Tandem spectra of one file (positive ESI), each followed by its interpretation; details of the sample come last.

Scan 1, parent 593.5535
85.101|14 C6H13+,89.060|8,97.101|13 C7H13+,115.073|9,135.115|12,142.938|9,164.154|9,209.096|9,239.916|9,247.242|22 C18H31+,265.249|30,286.075|10,310.308|19,311.295|100 C20H39O2+,312.305|19,538.514|11,590.468|19,591.480|21
Best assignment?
Best ion formula, uncertain: C38H73O4+. Eluted at 9.7 min.

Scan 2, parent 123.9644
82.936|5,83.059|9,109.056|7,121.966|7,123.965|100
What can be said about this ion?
Likely inorganic or metal-containing ion. A better scan would help confirm this. Eluted at 9.8 min.

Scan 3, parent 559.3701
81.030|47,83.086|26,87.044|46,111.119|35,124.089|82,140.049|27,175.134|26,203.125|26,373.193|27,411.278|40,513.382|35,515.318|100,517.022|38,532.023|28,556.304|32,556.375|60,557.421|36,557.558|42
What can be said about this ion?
Small ions: 87.044 C4H7O2+, 83.086 C6H11+. Eluted at 9.8 min.

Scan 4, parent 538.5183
87.045|17 C4H7O2+,158.958|9,252.267|38 C17H34N+,264.272|54,266.269|9,282.279|33 C18H36NO+,283.291|13,288.289|13 C17H38NO2+,296.298|23,299.311|9,399.272|9,419.245|11,502.501|23,503.514|10,520.507|100 C34H66NO2+ loss of H2O,521.507|40,536.619|31,538.516|85 precursor
What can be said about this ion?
Ion C34H68NO3+, likely [M+H]+ of C34H67NO3; structure open. Class: Sphingolipids. Eluted at 9.9 min.

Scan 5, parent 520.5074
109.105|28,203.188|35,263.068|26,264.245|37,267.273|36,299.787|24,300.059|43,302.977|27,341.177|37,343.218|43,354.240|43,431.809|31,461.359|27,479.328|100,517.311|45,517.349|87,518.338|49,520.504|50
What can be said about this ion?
Ion formula C34H66NO2+; adduct and structure open. A better scan would help confirm this. Much of the strong signal is not assigned to this ion. Eluted at 9.9 min.

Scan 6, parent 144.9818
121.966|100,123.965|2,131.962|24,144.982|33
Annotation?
Likely inorganic or metal-containing ion. Eluted at 9.9 min.

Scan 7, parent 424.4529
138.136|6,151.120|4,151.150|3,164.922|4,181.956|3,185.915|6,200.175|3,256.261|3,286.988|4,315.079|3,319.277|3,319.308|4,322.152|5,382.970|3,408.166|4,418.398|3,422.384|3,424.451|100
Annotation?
Best ion formula, uncertain: C28H58NO+. A better scan would help confirm this. Eluted at 9.9 min.

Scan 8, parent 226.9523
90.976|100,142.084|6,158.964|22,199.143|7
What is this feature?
Likely inorganic or metal-containing ion. Eluted at 10.1 min.

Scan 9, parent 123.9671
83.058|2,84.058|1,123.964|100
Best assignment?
Likely inorganic or metal-containing ion. A better scan would help confirm this. Eluted at 10.1 min.

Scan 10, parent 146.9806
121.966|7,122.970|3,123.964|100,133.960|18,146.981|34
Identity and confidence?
Likely inorganic or metal-containing ion. Eluted at 10.2 min.

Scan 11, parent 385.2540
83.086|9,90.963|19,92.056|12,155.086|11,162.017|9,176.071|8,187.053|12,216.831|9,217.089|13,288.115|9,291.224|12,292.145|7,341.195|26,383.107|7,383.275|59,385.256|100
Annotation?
Small ions: 155.086 C12H11+, 83.086 C6H11+. Eluted at 10.2 min.

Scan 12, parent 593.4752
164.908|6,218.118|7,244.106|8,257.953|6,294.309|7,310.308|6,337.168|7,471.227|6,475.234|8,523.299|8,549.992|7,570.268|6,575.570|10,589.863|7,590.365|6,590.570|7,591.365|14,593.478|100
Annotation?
Best ion formula, uncertain: C36H65O6+. A better scan would help confirm this. Eluted at 10.2 min.

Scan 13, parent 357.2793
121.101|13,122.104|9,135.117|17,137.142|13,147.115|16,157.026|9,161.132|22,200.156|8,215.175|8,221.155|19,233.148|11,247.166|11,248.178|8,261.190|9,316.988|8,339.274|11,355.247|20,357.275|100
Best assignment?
Small ions: 161.132 C12H17+, 135.117 C10H15+, 121.101 C9H13+. Eluted at 10.3 min.

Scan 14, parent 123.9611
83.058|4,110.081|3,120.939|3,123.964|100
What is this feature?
Likely inorganic or metal-containing ion. A better scan would help confirm this. Eluted at 10.3 min.

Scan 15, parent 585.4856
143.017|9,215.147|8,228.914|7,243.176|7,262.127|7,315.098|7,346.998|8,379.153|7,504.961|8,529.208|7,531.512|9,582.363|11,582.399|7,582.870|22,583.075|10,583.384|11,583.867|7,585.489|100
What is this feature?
Best ion formula, uncertain: C38H65O4+. A better scan would help confirm this. Eluted at 10.3 min.

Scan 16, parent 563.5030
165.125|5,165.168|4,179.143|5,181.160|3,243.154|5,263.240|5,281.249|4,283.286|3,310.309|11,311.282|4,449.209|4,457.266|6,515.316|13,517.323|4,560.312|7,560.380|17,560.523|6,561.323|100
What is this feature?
Ion formula C36H67O4+; adduct and structure open. A better scan would help confirm this. Much of the strong signal is not assigned to this ion. Eluted at 10.3 min.

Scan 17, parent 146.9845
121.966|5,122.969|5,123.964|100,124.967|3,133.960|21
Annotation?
Likely inorganic or metal-containing ion. Eluted at 10.3 min.

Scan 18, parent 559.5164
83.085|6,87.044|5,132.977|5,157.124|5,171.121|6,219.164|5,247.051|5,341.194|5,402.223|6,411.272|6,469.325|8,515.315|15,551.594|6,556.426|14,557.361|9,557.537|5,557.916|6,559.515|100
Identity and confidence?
Best ion formula, uncertain: C34H68N2NaO2+. Another ion of the same compound would help confirm this. Eluted at 10.4 min.

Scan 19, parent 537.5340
240.113|2,253.271|3,254.246|4,281.292|8,282.279|100 C18H36NO+,283.282|14,299.305|13 C18H39N2O+,300.305|7,308.928|2,310.312|5,346.978|3,433.208|3,469.005|3,489.807|4,498.011|2,508.964|4,535.351|2,537.533|54 precursor
What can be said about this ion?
Tentatively N-[2-(hexadecanoylamino)ethyl]hexadecanamide, CCCCCCCCCCCCCCCC(=O)NCCNC(=O)CCCCCCCCCCCCCCC or a related isomer (C34H68N2O2, [M+H]+). Class: Fatty Acyls. A better scan would help confirm this. Eluted at 10.4 min.
Possible structures for C34H68N2O2 [M+H]+ (probability): N-[2-(hexadecanoylamino)ethyl]hexadecanamide, CCCCCCCCCCCCCCCC(=O)NCCNC(=O)CCCCCCCCCCCCCCC: 63% | something else: 37%

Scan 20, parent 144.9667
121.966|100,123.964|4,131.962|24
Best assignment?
Likely inorganic or metal-containing ion. Eluted at 10.5 min.

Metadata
Organism or sample type: Homo sapiens
Instrument: maXis impact HD
Extract: 90% ethanol-water
Material: stool (fecal swab)
Method: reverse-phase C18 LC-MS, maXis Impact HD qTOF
Title: American Gut Phase 1 - Metabolomics
Accession: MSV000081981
